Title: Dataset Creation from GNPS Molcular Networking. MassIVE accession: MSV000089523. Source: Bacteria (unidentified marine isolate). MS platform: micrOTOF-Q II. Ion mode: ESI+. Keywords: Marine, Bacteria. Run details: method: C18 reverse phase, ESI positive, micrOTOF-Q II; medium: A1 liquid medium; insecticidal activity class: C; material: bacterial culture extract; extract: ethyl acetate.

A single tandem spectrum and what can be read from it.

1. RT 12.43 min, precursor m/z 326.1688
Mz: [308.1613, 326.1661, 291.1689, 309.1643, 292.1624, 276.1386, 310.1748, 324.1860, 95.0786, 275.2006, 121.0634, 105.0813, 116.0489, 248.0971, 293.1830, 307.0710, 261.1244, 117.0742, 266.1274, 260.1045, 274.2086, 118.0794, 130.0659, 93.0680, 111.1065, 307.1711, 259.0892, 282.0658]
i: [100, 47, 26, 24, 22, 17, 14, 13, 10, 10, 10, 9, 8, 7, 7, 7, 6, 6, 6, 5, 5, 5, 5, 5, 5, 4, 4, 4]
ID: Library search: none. Candidate ion formulas, none certain: C15H24N3O5+, score 0.16.
